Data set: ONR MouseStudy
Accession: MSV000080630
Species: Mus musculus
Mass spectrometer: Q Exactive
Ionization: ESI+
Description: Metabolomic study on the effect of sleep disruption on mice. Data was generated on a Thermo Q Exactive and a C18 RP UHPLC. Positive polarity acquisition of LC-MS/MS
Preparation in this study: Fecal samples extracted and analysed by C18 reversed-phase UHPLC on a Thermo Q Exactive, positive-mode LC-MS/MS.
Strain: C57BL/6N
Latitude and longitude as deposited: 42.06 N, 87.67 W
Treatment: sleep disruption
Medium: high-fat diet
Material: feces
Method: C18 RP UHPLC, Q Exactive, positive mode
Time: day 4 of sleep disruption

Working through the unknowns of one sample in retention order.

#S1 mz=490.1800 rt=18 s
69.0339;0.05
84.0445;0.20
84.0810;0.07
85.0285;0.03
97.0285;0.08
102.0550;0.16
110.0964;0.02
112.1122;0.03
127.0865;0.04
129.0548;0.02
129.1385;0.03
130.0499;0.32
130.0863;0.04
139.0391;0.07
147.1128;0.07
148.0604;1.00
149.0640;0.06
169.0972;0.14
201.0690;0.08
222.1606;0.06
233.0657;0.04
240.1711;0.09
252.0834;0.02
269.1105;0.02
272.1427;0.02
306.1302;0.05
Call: Low-mass fragments fit 147.1128 C6H15N2O2+, 130.0499 C5H8NO3+, 102.0550 C4H8NO2+, 84.0810 C5H10N+, 84.0445 C4H6NO+, 69.0339 C4H5O+. Often a marker: 84.0445 (glutamate or glutamine fragment); isomers are possible. No formula scored well. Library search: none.

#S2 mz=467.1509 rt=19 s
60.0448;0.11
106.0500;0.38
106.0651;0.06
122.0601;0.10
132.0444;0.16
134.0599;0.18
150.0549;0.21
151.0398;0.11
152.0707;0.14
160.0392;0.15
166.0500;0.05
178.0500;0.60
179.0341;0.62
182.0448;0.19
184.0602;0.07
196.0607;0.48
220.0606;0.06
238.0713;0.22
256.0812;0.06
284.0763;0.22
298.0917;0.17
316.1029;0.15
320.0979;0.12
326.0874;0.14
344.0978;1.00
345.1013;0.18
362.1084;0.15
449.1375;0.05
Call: Tentative formulas, best first: C17H27N2O13+, score 0.69. The first would be C17H26N2O13 as [M+H]+. If C17H27N2O13+: fragments: 449.1375 C17H25N2O12+, 362.1084 C14H20NO10+, 344.0978 C14H18NO9+, 326.0874 C14H16NO8+, 320.0979 C12H18NO9+, 316.1029 C13H18NO8+, 298.0917 C13H16NO7+, 284.0763 C12H14NO7+, 256.0812 C11H14NO6+, 238.0713 C11H12NO5+, 220.0606 C11H10NO4+, 196.0607 C9H10NO4+, 184.0602 C8H10NO4+, 182.0448 C8H8NO4+, 179.0341 C9H7O4+, 178.0500 C9H8NO3+, 166.0500 C8H8NO3+, 160.0392 C9H6NO2+, 152.0707 C8H10NO2+, 151.0398 C8H7O3+, 150.0549 C8H8NO2+, 134.0599 C8H8NO+, 132.0444 C8H6NO+, 122.0601 C7H8NO+, 106.0651 C7H8N+, 106.0500 C3H8NO3+, 60.0448 C2H6NO+. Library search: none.

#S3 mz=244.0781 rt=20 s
56.9653;0.05
70.0655;0.29 <C4H8N+>
72.0811;0.10 <C4H10N+>
84.0445;0.12 <C4H6NO+>
84.0809;0.27 <C5H10N+>
86.0966;0.06 <C5H12N+>
100.0758;0.06 <C5H10NO+>
110.0713;0.08
112.0506;0.78
112.1119;0.05
116.0707;0.14 <C5H10NO2+>
129.1021;0.09
129.1387;0.05
130.0863;0.07 <C6H12NO2+>
138.0546;0.09 <C7H8NO2+>
140.9861;0.05
147.1125;0.08
158.9964;0.09
177.0073;0.06
202.9871;0.07
204.0183;0.10
209.0927;0.05
220.9974;0.11
222.0285;0.07
226.0682;0.12 <C8H13NNaO5+>
226.1198;0.09
227.1028;0.14
244.0791;1.00 <C8H15NNaO6+ precursor>
Call: Ion C8H15NNaO6+, likely [M+Na]+ of C8H15NO6; structure open. Likely class: Organooxygen compounds. Confidence 0.84.
Candidates for C8H15NO6 [M+Na]+, with the chance of each: N-acetylglucosamine, CC(=O)NC1C(O)OC(CO)C(O)C1O (0.25) | CN(C=O)C1C(O)OC(CO)C(O)C1O (0.14) | N-Acetyl-D-Mannosamine, CC(=O)NC(C=O)C(O)C(O)C(O)CO (0.09) | none of these (0.52)

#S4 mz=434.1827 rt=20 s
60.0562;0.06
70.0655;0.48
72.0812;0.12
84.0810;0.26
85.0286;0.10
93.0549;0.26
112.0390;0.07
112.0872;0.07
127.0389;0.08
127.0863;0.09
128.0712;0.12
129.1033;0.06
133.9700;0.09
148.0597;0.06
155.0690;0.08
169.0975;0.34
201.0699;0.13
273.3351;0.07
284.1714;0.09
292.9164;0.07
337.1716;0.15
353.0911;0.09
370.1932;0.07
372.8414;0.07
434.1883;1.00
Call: Low-mass fragments fit 129.1033 C6H13N2O+, 128.0712 C6H10NO2+, 112.0390 C5H6NO2+, 93.0549 C3H9O3+, 85.0286 C4H5O2+, 84.0810 C5H10N+, 72.0812 C4H10N+, 70.0655 C4H8N+. Often a marker: 84.0810 (lysine or pipecolate immonium), 70.0655 (proline immonium); isomers are possible. Tentative formulas, best first: C21H29N3O5P+, score 0.10. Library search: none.

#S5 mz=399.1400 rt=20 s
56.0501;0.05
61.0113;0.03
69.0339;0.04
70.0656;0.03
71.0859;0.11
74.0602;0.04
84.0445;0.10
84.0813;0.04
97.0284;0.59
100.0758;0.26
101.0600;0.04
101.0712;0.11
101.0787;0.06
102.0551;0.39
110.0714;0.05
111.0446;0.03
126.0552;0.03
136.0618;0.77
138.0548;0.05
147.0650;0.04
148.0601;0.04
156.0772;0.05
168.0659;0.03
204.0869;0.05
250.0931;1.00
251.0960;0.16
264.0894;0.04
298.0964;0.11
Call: Low-mass fragments fit 102.0551 C4H8NO2+, 101.0712 C4H9N2O+, 84.0445 C4H6NO+, 71.0859 C5H11+. No formula scored well. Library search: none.

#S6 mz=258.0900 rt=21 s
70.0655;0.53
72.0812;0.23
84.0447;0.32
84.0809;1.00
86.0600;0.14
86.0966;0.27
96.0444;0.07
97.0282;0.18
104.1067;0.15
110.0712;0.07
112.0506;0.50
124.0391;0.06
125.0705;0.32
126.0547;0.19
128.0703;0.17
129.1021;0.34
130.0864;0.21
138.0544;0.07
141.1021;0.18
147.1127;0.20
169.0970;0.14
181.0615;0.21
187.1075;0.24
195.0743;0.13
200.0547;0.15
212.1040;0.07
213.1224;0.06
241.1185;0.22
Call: Tentative formulas, best first: C10H16N3O3S+, score 0.58. The first would be C10H15N3O3S as [M+H]+. If C10H16N3O3S+: fragments: 212.1040 C9H14N3O3+, 187.1075 C8H15N2O3+, 181.0615 C8H9N2O3+, 169.0970 C8H13N2O2+, 141.1021 C7H13N2O+, 138.0544 C7H8NO2+, 130.0864 C6H12NO2+, 129.1021 C6H13N2O+, 128.0703 C6H10NO2+, 126.0547 C6H8NO2+, 125.0705 C6H9N2O+, 124.0391 C6H6NO2+, 112.0506 C4H6N3O+, 110.0712 C5H8N3+, 97.0282 C5H5O2+, 96.0444 C5H6NO+, 86.0966 C5H12N+, 86.0600 C4H8NO+, 84.0809 C5H10N+, 84.0447 C4H6NO+, 72.0812 C4H10N+, 70.0655 C4H8N+. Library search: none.

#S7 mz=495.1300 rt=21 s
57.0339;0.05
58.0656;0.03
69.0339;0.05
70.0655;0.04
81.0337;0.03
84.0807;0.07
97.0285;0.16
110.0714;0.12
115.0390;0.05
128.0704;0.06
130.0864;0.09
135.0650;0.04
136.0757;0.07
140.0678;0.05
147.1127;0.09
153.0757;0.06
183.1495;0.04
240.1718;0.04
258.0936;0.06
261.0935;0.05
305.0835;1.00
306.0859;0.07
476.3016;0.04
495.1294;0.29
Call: Low-mass fragments fit 147.1127 C6H15N2O2+, 115.0390 C5H7O3+, 84.0807 C5H10N+, 69.0339 C4H5O+. No formula scored well. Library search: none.

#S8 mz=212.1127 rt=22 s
70.0654;1.00
82.0654;0.09
84.0446;0.10
84.0809;0.26
85.0286;0.18 <C4H5O2+>
87.0443;0.09 <C4H7O2+>
88.0757;0.15
97.0285;0.13 <C5H5O2+>
109.0758;0.16
110.0601;0.51
110.0714;0.12
113.9640;0.13
116.0704;0.30
120.0806;0.25
126.0219;0.09
126.0549;0.15
127.0865;0.29
129.1022;0.12
130.0862;0.09
145.0497;0.11 <C6H9O4+>
151.0860;0.17
152.0710;0.20
166.0857;0.10
168.0658;0.09
169.0972;0.30
184.0970;0.10
195.0768;0.10
202.9749;0.14
Call: Best ion formula, uncertain: C7H18NO6+. The call may need more than this one scan. Confidence 0.83.

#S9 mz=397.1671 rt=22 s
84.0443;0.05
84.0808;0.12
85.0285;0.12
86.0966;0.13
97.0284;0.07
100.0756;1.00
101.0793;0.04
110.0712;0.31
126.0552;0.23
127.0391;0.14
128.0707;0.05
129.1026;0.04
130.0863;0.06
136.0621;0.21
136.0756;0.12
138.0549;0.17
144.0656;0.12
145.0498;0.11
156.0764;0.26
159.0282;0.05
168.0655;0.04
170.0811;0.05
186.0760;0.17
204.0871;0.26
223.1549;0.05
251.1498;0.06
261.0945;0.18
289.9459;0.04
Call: Low-mass fragments fit 156.0764 C6H10N3O2+, 144.0656 C6H10NO3+, 86.0966 C5H12N+, 85.0285 C4H5O2+, 84.0808 C5H10N+, 84.0443 C4H6NO+. No formula scored well. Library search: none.

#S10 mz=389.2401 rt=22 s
69.0703;0.05 <C5H9+>
70.0656;0.22 <C4H8N+>
72.0812;0.22 <C4H10N+>
84.0448;0.18 <C4H6NO+>
84.0810;1.00 <C5H10N+>
85.0845;0.05
86.0965;0.91 <C5H12N+>
87.1000;0.05
101.0708;0.06 <C4H9N2O+>
101.1072;0.08 <C5H13N2+>
110.0716;0.36 <C5H8N3+>
129.0659;0.17 <C5H9N2O2+>
129.1022;1.00 <C6H13N2O+>
130.0861;0.75 <C6H12NO2+>
136.0620;0.06
136.0755;0.06 <C8H10NO+>
140.0679;0.09
143.1160;0.05
147.0768;0.08 <C5H11N2O3+>
147.1128;0.76 <C6H15N2O2+>
156.0768;0.11 <C6H10N3O2+>
175.1195;0.08 <C6H15N4O2+>
197.1283;0.23 <C10H17N2O2+>
215.1393;0.31 <C10H19N2O3+>
260.1967;0.19 <C12H26N3O3+>
371.2293;0.44 <C17H31N4O5+>
372.2300;0.10
389.2447;0.46
Call: [M+H]+ of C17H32N4O6; a weak lead is glutamylleucyllysine, CC(C)CC(NC(=O)C(N)CCC(=O)O)C(=O)NC(CCCCN)C(=O)O or something close to it. Likely class: Polypeptides. Confidence 0.52.
Candidates for C17H32N4O6 [M+H]+, with the chance of each: glutamylleucyllysine, CC(C)CC(NC(=O)C(N)CCC(=O)O)C(=O)NC(CCCCN)C(=O)O (0.21) | leucylglutamyllysine, CC(C)CC(N)C(=O)NC(CCC(=O)O)C(=O)NC(CCCCN)C(=O)O (0.09) | glutamylisoleucyllysine, CCC(C)C(NC(=O)C(N)CCC(=O)O)C(=O)NC(CCCCN)C(=O)O (0.06) | IEK, CCC(C)C(N)C(=O)NC(CCC(=O)O)C(=O)NC(CCCCN)C(=O)O (0.04) | none of these (0.60)

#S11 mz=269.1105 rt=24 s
60.0448;0.07 <C2H6NO+>
70.0655;0.10 <C4H8N+>
84.0445;0.02
84.0809;0.12 <C5H10N+>
86.0965;0.06 <C5H12N+>
110.0713;0.46
120.0806;0.03
122.0715;0.03
130.0864;0.04 <C6H12NO2+>
136.0618;1.00
137.0454;0.07 <C4H9O5+>
137.0650;0.07
138.0662;0.02
152.0568;0.32
156.0766;0.05
157.1089;0.03
165.0550;0.05 <C9H9O3+>
168.0636;0.07 <C6H11NNaO3+>
182.0811;0.10 <C9H12NO3+>
193.0967;0.15 <C10H13N2O2+>
211.1069;0.05 <C10H15N2O3+>
223.1077;0.05
233.0899;0.06
242.1973;0.06
251.0999;0.13 <C10H16N2NaO4+>
251.1502;0.06
252.1452;0.12
269.1104;0.97 <C10H18N2NaO5+ precursor>
Call: [M+Na]+ of C10H18N2O5; a weak lead is aspartylleucine, CC(C)CC(NC(=O)C(N)CC(=O)O)C(=O)O or something close to it. Likely class: Carboxylic acids and derivatives. This ion alone may not settle the call. Confidence 0.57.

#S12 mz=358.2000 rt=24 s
60.0448;0.02 <C2H6NO+>
70.0654;0.23 <C4H8N+>
72.0812;0.04 <C4H10N+>
80.0499;0.04 <C5H6N+>
84.0808;0.12 <C5H10N+>
86.0967;0.17 <C5H12N+>
95.0604;0.07 <C5H7N2+>
101.1071;0.02 <C5H13N2+>
110.0712;0.36 <C5H8N3+>
111.0744;0.03
112.0867;0.04 <C5H10N3+>
129.1022;0.04 <C6H13N2O+>
130.0864;0.04 <C6H12NO2+>
140.0683;0.09
147.1128;0.13 <C6H15N2O2+>
154.0858;0.03 <C8H12NO2+>
156.0767;0.12 <C6H10N3O2+>
183.1489;0.03 <C10H19N2O+>
185.1648;0.08 <C10H21N2O+>
233.1278;0.04 <C13H17N2O2+>
244.1659;0.02 <C11H22N3O3+>
256.1149;0.03
275.2574;0.02
279.9068;0.02
297.1070;0.03
312.1916;0.23 <C15H26N3O4+>
313.1956;0.02
358.1974;1.00 <C16H28N3O6+ precursor>
Call: Ion C16H28N3O6+, likely [M+H]+ of C16H27N3O6; structure open. Confidence 0.85.

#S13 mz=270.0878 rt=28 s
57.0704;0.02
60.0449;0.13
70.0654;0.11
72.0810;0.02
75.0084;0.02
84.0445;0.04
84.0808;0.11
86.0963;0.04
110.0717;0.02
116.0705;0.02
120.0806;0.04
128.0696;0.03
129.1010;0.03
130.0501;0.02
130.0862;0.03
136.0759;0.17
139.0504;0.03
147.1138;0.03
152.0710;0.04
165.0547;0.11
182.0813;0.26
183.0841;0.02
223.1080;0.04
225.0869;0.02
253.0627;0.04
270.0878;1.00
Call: Neutral losses: NH3 to 253.0627. Tentative formulas, best first: C14H12N3O3+, score 0.88. The first would be C14H11N3O3 as [M+H]+. If C14H12N3O3+: fragments: 165.0547 C9H9O3+, 139.0504 C6H7N2O2+, 84.0445 C4H6NO+, 75.0084 C2H3O3+, 60.0449 C2H6NO+. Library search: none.

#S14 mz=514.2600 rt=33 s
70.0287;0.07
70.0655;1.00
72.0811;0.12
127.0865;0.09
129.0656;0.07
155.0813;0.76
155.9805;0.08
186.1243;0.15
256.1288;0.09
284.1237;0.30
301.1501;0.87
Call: Low-mass fragments fit 129.0656 C5H9N2O2+, 72.0811 C4H10N+, 70.0655 C4H8N+, 70.0287 C3H4NO+. Often a marker: 70.0655 (proline immonium); isomers are possible. No formula scored well. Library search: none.

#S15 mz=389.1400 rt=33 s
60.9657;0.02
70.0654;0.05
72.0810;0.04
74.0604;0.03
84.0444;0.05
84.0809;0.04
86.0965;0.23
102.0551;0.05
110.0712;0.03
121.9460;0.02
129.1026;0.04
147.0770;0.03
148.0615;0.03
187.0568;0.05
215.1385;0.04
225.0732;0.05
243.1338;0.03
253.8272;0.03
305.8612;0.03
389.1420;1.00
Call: Low-mass fragments fit 129.1026 C6H13N2O+, 102.0551 C4H8NO2+, 86.0965 C5H12N+, 84.0809 C5H10N+, 84.0444 C4H6NO+, 74.0604 C3H8NO+, 72.0810 C4H10N+, 70.0654 C4H8N+. Often a marker: 86.0965 (leucine or isoleucine immonium), 84.0809 (lysine or pipecolate immonium), 84.0444 (glutamate or glutamine fragment); isomers are possible. Tentative formulas, best first: C12H25N2O12+, score 0.17. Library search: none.

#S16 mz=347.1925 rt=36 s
60.0449;0.81 <C2H6NO+>
70.0290;0.03
70.0658;0.03
72.0810;0.13 <C4H10N+>
81.0718;0.02
84.0443;0.10 <C4H6NO+>
84.0812;0.04
86.0965;0.33 <C5H12N+>
88.0390;0.03
105.0659;1.00 <C3H9N2O2+>
112.0668;0.03
129.0660;0.03
132.1017;0.03
164.0344;0.12 <C8H6NO3+>
173.1290;0.04
181.0609;0.33 <C8H9N2O3+>
182.0620;0.04
182.9082;0.02
185.1640;0.10 <C10H21N2O+>
197.1289;0.06 <C10H17N2O2+>
198.0866;0.04
199.0710;0.12 <C8H11N2O4+>
201.1237;0.04 <C9H17N2O3+>
216.0984;0.80 <C8H14N3O4+>
217.1013;0.06
224.2261;0.02
243.1346;0.05 <C11H19N2O4+>
283.1287;0.05 <C13H19N2O5+>
Call: Ion C14H27N4O6+, likely [M+H]+ of C14H26N4O6; structure open. Likely class: Carboxylic acids and derivatives. Confidence 0.98.
Candidates for C14H26N4O6 [M+H]+, with the chance of each: Ser-Gln-Leu, CC(C)CC(NC(=O)C(CCC(N)=O)NC(=O)C(N)CO)C(=O)O (0.27) | Ser-Gln-Ile, CCC(C)C(NC(=O)C(CCC(N)=O)NC(=O)C(N)CO)C(=O)O (0.08) | none of these (0.65)

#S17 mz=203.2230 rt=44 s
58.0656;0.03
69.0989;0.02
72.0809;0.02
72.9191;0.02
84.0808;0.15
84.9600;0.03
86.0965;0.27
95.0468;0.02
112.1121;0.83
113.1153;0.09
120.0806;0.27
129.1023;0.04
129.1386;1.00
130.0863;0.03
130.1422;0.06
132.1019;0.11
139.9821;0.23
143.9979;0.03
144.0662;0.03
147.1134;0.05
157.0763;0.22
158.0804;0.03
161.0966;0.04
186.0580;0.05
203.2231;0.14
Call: The ion is C10H27N4+. This scan alone may not settle the call.

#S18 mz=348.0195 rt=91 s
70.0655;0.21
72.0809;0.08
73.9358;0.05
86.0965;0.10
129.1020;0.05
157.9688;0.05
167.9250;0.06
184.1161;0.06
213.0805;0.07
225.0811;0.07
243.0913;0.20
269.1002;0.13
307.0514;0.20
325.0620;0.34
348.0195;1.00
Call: The ion is C11H11N5NaO3S2+. This ion alone may not settle the call.

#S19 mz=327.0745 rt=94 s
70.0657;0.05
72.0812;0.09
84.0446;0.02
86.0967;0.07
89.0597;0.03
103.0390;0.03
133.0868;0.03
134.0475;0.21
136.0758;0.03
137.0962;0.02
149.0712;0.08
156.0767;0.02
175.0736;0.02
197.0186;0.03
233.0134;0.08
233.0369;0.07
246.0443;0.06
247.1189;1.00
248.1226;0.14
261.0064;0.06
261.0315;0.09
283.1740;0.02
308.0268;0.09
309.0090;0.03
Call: Neutral losses: SO3 to 247.1189. Low-mass fragments fit 86.0967 C5H12N+, 72.0812 C4H10N+, 70.0657 C4H8N+. No formula scored well. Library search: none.
